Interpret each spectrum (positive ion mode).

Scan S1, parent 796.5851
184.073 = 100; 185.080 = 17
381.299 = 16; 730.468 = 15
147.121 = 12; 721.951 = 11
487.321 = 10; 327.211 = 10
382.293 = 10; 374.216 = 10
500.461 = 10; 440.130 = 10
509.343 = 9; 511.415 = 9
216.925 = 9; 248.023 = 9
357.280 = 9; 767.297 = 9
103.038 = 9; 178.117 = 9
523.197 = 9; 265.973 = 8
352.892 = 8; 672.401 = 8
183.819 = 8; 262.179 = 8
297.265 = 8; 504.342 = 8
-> Ion formula probably C45H83NO8P+. It comes off at 510 s.
Assigned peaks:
- m/z 504.342 C26H51NO6P+
- m/z 382.293 C22H40NO4+
- m/z 381.299 C23H41O4+
- m/z 357.280 C24H37O2+
- m/z 262.179 C16H24NO2+
- m/z 184.073 C5H15NO4P+
- m/z 103.038 C4H7O3+

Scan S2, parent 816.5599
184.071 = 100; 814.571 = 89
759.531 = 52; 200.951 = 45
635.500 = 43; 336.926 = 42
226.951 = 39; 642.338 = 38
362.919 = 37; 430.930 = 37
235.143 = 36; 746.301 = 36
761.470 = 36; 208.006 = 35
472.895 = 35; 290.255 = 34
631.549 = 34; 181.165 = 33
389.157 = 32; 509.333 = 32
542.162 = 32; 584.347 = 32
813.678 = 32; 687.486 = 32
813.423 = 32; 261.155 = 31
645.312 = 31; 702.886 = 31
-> Ion formula probably C45H80NNaO8P+. This ion alone may not settle the call. It comes off at 518 s.

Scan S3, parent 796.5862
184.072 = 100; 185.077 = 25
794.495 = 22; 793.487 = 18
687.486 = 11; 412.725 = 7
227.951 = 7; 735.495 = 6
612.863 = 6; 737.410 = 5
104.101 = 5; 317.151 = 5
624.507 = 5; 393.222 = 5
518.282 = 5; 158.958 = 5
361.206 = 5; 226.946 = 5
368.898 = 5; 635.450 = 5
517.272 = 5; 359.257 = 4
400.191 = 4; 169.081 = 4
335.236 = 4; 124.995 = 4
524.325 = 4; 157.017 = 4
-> Ion formula probably C45H83NO8P+. It comes off at 544 s.
Assigned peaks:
- m/z 624.507 C37H71NO4P+
- m/z 518.282 C25H45NO8P+
- m/z 359.257 C23H35O3+
- m/z 184.072 C5H15NO4P+

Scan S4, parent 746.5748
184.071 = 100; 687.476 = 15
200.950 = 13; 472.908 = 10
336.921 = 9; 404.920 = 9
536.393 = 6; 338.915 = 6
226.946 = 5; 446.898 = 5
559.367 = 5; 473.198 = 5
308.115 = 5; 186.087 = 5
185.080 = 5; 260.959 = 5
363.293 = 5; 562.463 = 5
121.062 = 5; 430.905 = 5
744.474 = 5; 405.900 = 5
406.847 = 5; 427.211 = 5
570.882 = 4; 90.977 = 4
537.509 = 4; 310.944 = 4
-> Likely formula C41H80NO8P ([M+H]+, ion C41H81NO8P+). It comes off at 544 s.
Assigned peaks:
- m/z 186.087 C5H17NO4P+
- m/z 185.080 C9H13O4+
- m/z 184.071 C5H15NO4P+

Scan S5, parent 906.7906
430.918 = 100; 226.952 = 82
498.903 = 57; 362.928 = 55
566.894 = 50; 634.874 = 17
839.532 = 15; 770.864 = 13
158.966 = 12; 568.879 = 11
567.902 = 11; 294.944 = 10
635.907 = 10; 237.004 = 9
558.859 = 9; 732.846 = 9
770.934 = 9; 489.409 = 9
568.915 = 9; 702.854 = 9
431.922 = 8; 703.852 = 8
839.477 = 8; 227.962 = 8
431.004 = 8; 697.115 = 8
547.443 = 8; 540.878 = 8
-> Probably not a sample metabolite as such: salt cluster ion, C10H15O27S2Na12+. It comes off at 707 s.

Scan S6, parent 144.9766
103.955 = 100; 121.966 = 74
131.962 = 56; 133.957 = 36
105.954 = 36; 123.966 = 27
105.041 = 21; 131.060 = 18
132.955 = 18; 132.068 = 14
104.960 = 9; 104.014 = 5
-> Reads as inorganic or metal-containing ion. It comes off at 735 s.

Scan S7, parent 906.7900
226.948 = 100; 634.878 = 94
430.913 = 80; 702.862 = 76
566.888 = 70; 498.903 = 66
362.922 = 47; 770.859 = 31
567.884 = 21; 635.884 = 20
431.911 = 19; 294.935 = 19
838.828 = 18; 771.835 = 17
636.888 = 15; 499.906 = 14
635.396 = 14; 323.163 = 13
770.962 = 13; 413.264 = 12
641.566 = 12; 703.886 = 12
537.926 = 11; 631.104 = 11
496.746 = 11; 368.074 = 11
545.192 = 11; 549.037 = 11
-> Probably not a sample metabolite as such: salt cluster ion, C10H15O27S2Na12+. This scan alone may not settle the call. It comes off at 742 s.

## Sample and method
Source: Acropora yongei
Acquired on: maXis
Preparation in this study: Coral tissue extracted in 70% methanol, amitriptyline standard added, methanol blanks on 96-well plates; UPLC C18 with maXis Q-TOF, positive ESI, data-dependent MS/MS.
Method: C18 UPLC, positive ESI, maXis Q-TOF
Extract: 70% methanol
Material: coral tissue extract
Title: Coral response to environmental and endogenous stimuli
